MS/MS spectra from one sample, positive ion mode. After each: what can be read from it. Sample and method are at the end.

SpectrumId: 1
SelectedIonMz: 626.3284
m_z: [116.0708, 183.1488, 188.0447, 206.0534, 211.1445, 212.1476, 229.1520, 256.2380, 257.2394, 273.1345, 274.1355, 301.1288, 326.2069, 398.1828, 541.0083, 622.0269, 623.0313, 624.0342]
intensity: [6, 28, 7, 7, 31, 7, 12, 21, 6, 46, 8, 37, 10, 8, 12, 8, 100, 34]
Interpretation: Likely formula C31H43N7O7 ([M+H]+, ion C31H44N7O7+). Estimated probability 0.93. Eluted at 281 s.
Annotated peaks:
- 256.2380 C14H30N3O+
- 211.1445 C11H19N2O2+
- 188.0447 C9H6N3O2+
- 183.1488 C10H19N2O+
- 116.0708 C5H10NO2+

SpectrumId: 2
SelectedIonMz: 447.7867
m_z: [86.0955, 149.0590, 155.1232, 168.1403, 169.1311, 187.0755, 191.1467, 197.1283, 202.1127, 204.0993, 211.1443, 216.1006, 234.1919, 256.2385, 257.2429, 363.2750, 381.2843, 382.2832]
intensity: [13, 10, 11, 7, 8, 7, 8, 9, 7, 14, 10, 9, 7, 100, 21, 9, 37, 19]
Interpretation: Small ions: 168.1403 C10H18NO+, 86.0955 C5H12N+. No confident formula. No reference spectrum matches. Eluted at 293 s.

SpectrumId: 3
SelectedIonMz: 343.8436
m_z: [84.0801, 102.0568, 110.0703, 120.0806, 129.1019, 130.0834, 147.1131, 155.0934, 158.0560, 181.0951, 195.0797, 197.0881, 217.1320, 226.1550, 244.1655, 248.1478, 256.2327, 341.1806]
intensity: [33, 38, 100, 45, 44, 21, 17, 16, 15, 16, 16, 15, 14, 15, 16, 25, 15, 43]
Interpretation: Small ions: 102.0568 C4H8NO2+, 84.0801 C5H10N+. No confident formula. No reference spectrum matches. Eluted at 302 s.

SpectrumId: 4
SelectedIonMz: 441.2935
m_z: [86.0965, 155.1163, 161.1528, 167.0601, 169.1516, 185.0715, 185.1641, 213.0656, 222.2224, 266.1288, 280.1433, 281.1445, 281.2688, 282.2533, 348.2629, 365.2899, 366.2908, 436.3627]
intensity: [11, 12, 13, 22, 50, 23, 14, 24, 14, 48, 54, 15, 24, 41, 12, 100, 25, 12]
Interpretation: Small ions: 161.1528 C9H21O2+, 86.0965 C5H12N+. No confident formula. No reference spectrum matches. Eluted at 303 s.

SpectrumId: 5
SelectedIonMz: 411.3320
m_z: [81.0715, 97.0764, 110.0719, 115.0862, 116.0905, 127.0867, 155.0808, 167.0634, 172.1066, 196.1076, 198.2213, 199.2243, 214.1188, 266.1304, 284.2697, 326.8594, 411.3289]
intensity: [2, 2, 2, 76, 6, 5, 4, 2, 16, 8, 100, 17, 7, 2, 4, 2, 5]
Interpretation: Small ions: 115.0862 C5H11N2O+. Formula candidates: C22H43N4O3+ 0.20. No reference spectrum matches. Eluted at 307 s.

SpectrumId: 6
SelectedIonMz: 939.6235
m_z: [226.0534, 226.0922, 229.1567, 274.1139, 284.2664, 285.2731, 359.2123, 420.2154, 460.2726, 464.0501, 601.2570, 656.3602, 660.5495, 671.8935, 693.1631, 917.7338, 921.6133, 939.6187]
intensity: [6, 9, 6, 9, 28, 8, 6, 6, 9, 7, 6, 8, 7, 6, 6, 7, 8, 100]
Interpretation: Precursor loses H2O to 921.6133. No confident formula. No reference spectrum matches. Eluted at 317 s.

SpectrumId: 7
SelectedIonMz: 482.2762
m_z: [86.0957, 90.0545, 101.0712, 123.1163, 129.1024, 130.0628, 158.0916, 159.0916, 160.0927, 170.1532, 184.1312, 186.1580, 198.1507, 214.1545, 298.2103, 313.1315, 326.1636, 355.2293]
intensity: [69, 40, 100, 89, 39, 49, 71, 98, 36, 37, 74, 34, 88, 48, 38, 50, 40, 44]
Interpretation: Small ions: 101.0712 C4H9N2O+, 90.0545 C3H8NO2+, 86.0957 C5H12N+. No confident formula. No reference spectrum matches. Eluted at 321 s.

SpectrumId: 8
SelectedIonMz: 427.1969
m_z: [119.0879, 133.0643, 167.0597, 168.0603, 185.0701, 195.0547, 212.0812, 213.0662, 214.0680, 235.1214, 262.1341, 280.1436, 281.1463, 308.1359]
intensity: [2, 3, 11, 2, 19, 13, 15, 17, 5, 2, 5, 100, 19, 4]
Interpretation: [M+H]+ of C22H26N4O5; a weak lead is CCC(C)C(NC(=O)c1cc2c(cn1)[nH]c1ccccc12)C(=O)NC(C(=O)O)C(C)O or something close to it. Estimated probability 0.50. Eluted at 323 s.
Annotated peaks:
- 280.1436 C17H18N3O+ (loss of C5H9NO4)
- 262.1341 C17H16N3+ (loss of C5H11NO5)
- 213.0662 C12H9N2O2+
- 212.0812 C12H10N3O+
- 195.0547 C12H7N2O+
- 185.0701 C11H9N2O+
- 167.0597 C11H7N2+
Structure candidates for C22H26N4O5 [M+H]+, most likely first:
- CC(C)CC(NC(=O)c1cc2c(cn1)[nH]c1ccccc12)C(=O)NC(C(=O)O)C(C)O: 30%
- CCC(C)C(NC(=O)c1cc2c(cn1)[nH]c1ccccc12)C(=O)NC(C(=O)O)C(C)O: 29%
- other: 41%

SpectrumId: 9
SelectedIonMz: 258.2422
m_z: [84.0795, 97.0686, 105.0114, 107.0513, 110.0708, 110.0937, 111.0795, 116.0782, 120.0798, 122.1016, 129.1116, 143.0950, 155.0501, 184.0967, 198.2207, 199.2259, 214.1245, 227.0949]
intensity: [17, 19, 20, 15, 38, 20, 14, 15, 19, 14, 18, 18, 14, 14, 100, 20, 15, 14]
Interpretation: Tentative composition C15H32NO2+. Some main peaks are unassigned, so the spectrum may be mixed. Eluted at 327 s.

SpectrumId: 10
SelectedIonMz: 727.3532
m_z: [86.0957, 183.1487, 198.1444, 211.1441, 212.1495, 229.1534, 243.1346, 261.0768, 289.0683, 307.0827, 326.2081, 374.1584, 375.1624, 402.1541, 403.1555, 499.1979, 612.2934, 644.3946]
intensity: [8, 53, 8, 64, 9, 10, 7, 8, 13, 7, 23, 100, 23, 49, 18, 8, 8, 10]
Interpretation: Small ions: 86.0957 C5H12N+. No confident formula. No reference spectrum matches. Eluted at 333 s.

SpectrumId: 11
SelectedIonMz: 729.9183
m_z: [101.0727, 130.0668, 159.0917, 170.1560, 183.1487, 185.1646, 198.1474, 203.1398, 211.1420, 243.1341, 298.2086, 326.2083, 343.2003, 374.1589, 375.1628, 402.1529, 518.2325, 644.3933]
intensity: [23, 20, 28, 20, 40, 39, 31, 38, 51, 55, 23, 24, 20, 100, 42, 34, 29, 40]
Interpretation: Small ions: 170.1560 C10H20NO+, 101.0727 C4H9N2O+. No confident formula. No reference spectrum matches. Eluted at 339 s.

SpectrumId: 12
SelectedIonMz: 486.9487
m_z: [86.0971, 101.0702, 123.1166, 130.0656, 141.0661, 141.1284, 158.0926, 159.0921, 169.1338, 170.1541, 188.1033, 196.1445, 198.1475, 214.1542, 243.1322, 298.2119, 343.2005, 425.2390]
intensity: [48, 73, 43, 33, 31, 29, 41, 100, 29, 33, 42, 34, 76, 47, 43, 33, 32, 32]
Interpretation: Small ions: 101.0702 C4H9N2O+, 86.0971 C5H12N+. No confident formula. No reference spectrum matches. Eluted at 342 s.

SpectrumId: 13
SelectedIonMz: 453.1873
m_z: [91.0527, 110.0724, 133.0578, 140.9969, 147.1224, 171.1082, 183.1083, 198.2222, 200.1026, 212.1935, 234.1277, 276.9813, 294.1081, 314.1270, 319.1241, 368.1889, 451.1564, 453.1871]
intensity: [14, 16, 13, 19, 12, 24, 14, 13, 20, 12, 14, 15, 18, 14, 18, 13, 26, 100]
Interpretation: Composition C24H30NaO7+; not identified further. This ion alone may not settle the call. Some main peaks are unassigned, so the spectrum may be mixed. Eluted at 349 s.

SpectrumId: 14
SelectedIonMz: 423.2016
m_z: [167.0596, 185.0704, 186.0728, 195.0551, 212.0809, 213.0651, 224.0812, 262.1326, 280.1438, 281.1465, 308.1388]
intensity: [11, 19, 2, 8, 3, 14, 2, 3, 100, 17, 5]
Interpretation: [M+H]+ of C23H26N4O4; a weak lead is CC(C)CC(NC(=O)c1cc2c(cn1)[nH]c1ccccc12)C(=O)N1CCCC1C(=O)O or something close to it. Class: Carboxylic acids and derivatives. Estimated probability 0.67. Eluted at 350 s.
Annotated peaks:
- 308.1388 C18H18N3O2+ (loss of C5H9NO2)
- 280.1438 C17H18N3O+ (loss of C6H9NO3)
- 213.0651 C12H9N2O2+
- 195.0551 C12H7N2O+
- 185.0704 C11H9N2O+
- 167.0596 C11H7N2+
Structure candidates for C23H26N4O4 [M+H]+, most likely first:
- CC(C)CC(NC(=O)c1cc2c(cn1)[nH]c1ccccc12)C(=O)N1CCCC1C(=O)O: 67%
- CCC(C)C(NC(=O)c1cc2c(cn1)[nH]c1ccccc12)C(=O)N1CCCC1C(=O)O: 6%
- other: 27%

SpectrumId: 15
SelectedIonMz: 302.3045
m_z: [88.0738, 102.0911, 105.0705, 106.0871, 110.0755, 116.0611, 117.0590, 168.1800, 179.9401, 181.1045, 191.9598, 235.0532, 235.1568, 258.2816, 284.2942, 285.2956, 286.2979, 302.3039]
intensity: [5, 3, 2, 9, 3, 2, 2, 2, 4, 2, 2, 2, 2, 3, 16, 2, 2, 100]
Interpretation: Tentative composition C18H40NO2+. Eluted at 360 s.

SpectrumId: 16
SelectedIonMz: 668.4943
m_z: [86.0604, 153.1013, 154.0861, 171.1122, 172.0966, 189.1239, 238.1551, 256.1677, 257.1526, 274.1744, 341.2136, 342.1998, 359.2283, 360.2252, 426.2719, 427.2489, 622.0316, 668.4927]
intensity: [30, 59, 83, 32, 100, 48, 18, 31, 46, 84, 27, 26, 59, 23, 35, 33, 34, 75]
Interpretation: Likely formula C35H65N5O7 ([M+H]+, ion C35H66N5O7+). Estimated probability 0.77. Eluted at 371 s.
Annotated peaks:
- 668.4927 C35H66N5O7+ precursor
- 427.2489 C21H35N2O7+
- 426.2719 C20H36N5O5+
- 359.2283 C16H31N4O5+
- 341.2136 C22H29O3+
- 274.1744 C12H24N3O4+
- 238.1551 C12H20N3O2+
- 189.1239 C8H17N2O3+
- 172.0966 C8H14NO3+
- 171.1122 C8H15N2O2+
- 154.0861 C8H12NO2+
- 153.1013 C8H13N2O+
- 86.0604 C4H8NO+
Structure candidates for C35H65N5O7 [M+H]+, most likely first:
- CCCCCCCCCCCCCCC(=O)NCCCC(=O)NCCCC(=O)NCCCC(=O)NCCCC(=O)NCCCC(=O)O (in silico): 13%
- other: 87%

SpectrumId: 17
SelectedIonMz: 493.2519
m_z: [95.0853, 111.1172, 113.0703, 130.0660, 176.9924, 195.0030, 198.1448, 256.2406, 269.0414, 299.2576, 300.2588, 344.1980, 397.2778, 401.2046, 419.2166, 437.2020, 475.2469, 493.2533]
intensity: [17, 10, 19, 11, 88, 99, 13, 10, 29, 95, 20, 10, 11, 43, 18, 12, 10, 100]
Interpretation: Probably LPG 15:0, C21H43O9P, as [M+Na]+. This scan alone may not settle the call. Estimated probability 0.83. Eluted at 372 s.
Annotated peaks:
- 493.2533 C21H43NaO9P+ precursor
- 475.2469 C21H41NaO8P+ (loss of H2O)
- 299.2576 C18H35O3+ (loss of C3H8NaO6P)
- 195.0030 C3H9NaO6P+
- 176.9924 C3H7NaO5P+
- 111.1172 C8H15+
- 95.0853 C7H11+

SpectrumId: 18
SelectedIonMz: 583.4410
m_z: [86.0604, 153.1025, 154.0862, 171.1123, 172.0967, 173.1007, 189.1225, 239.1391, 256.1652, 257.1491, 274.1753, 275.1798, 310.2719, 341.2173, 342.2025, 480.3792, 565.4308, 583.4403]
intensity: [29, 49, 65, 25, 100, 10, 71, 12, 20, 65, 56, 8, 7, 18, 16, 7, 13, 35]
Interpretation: Likely formula C31H58N4O6 ([M+H]+, ion C31H59N4O6+). Estimated probability 0.78. Eluted at 377 s.
Annotated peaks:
- 583.4403 C31H59N4O6+ precursor
- 565.4308 C31H57N4O5+ (loss of H2O)
- 480.3792 C27H50N3O4+ (loss of C4H9NO2)
- 342.2025 C16H28N3O5+
- 341.2173 C16H29N4O4+
- 310.2719 C19H36NO2+
- 274.1753 C12H24N3O4+
- 257.1491 C12H21N2O4+
- 256.1652 C12H22N3O3+
- 239.1391 C12H19N2O3+
- 189.1225 C8H17N2O3+
- 172.0967 C8H14NO3+
- 171.1123 C8H15N2O2+
- 154.0862 C8H12NO2+
- 153.1025 C8H13N2O+
- 86.0604 C4H8NO+
Structure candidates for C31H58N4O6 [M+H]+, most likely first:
- CCCCCCCCCCCCCCC(=O)NCCCC(=O)NCCCC(=O)NCCCC(=O)NCCCC(=O)O (in silico): 12%
- other: 88%

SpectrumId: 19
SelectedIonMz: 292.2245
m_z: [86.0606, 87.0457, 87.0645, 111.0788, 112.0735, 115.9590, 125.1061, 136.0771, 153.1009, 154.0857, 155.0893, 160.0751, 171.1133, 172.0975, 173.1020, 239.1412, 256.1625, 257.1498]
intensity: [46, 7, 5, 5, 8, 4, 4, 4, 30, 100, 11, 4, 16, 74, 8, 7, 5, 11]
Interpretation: Small ions: 87.0457 C4H7O2+, 86.0606 C4H8NO+. No confident formula. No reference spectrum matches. Eluted at 378 s.

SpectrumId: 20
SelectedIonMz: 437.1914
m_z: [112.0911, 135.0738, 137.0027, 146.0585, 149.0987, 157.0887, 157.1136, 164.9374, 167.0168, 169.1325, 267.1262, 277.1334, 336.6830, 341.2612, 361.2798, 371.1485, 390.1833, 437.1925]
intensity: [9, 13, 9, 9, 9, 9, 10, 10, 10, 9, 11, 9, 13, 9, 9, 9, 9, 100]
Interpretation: Tentative composition C24H30NaO6+. This ion alone may not settle the call. Eluted at 385 s.

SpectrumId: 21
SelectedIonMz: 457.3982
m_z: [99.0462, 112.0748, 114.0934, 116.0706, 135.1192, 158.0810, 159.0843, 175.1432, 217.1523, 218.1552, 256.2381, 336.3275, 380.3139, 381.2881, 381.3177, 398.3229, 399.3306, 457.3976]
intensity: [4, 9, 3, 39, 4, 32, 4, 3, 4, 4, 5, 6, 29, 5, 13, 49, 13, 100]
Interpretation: Precursor loses C3H9N to 398.3229. Small ions: 116.0706 C5H10NO2+. Formula candidates: C26H53N2O4+ 0.23. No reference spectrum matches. Eluted at 388 s.

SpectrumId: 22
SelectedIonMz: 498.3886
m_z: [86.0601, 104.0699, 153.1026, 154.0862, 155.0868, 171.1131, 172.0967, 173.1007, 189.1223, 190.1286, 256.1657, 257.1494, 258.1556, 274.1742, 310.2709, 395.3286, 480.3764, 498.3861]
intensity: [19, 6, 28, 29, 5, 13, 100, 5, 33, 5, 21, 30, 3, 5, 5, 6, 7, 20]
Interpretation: Likely formula C27H51N3O5 ([M+H]+, ion C27H52N3O5+). Estimated probability 0.71. Eluted at 390 s.
Annotated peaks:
- 498.3861 C27H52N3O5+ precursor
- 480.3764 C27H50N3O4+ (loss of H2O)
- 395.3286 C23H43N2O3+ (loss of C4H9NO2)
- 310.2709 C19H36NO2+ (loss of C8H16N2O3)
- 274.1742 C12H24N3O4+
- 257.1494 C12H21N2O4+
- 256.1657 C12H22N3O3+
- 189.1223 C8H17N2O3+
- 172.0967 C8H14NO3+
- 171.1131 C8H15N2O2+
- 154.0862 C8H12NO2+
- 153.1026 C8H13N2O+
- 104.0699 C4H10NO2+
- 86.0601 C4H8NO+

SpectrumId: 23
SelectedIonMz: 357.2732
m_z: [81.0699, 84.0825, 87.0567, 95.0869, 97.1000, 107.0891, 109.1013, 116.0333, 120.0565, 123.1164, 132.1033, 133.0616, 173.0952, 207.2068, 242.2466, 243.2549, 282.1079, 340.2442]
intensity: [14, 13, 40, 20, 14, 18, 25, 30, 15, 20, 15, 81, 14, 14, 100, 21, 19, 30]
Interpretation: Likely formula C19H36N2O4 ([M+H]+, ion C19H37N2O4+). Estimated probability 0.84. Eluted at 393 s.
Annotated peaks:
- 242.2466 C15H32NO+ (loss of C4H5NO3)
- 173.0952 C12H13O+ (loss of C7H24N2O3)
- 133.0616 C4H9N2O3+
- 132.1033 C6H14NO2+
- 123.1164 C9H15+
- 116.0333 C4H6NO3+
- 109.1013 C8H13+
- 97.1000 C7H13+
- 95.0869 C7H11+
- 87.0567 C3H7N2O+
- 84.0825 C5H10N+
- 81.0699 C6H9+
Structure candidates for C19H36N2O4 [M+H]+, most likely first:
- 4-amino-4-oxo-2-(pentadecanoylamino)butanoic acid, CCCCCCCCCCCCCCC(=O)NC(CC(N)=O)C(=O)O (in silico): 8%
- other: 92%

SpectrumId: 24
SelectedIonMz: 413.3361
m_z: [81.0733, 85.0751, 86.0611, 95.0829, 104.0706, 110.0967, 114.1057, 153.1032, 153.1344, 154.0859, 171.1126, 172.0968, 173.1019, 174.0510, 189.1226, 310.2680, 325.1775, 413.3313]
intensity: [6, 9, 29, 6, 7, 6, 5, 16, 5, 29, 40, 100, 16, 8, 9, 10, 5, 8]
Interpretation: Likely formula C23H44N2O4 ([M+H]+, ion C23H45N2O4+). Estimated probability 0.83. Eluted at 407 s.
Annotated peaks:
- 189.1226 C8H17N2O3+
- 172.0968 C8H14NO3+
- 171.1126 C8H15N2O2+
- 154.0859 C8H12NO2+
- 153.1032 C8H13N2O+
- 110.0967 C7H12N+
- 104.0706 C4H10NO2+
- 86.0611 C4H8NO+
- 85.0751 C4H9N2+
Structure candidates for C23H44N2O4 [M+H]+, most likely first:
- CCCCCCCCCCCCCCC(=O)NCCCC(=O)NCCCC(=O)O (in silico): 11%
- other: 89%

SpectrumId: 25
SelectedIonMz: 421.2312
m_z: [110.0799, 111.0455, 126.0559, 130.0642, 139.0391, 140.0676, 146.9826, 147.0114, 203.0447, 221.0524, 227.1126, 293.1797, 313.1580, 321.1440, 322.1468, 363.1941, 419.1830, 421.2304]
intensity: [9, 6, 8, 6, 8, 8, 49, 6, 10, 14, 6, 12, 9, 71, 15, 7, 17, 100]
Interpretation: Tentatively Tri(butoxyethyl)phosphate, CCCCOCCOP(=O)(OCCOCCCC)OCCOCCCC (C18H39O7P, [M+Na]+). Estimated probability 0.61. Eluted at 412 s.
Annotated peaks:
- 421.2304 C18H39NaO7P+ precursor
- 321.1440 C12H27NaO6P+ (loss of C6H12O)
- 139.0391 C7H7O3+
- 111.0455 C6H7O2+
Structure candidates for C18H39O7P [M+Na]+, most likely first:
- Tri(butoxyethyl)phosphate, CCCCOCCOP(=O)(OCCOCCCC)OCCOCCCC: 64%
- other: 36%

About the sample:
Source given for the study: environmental samples
Instrument: maXis
Preparation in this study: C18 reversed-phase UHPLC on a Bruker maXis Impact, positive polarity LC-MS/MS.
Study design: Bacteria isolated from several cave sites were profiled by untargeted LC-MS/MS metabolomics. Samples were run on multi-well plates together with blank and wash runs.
Setting: cave
Material: bacterial isolate
Data set: Cave Bacteria Metabolic Profiling
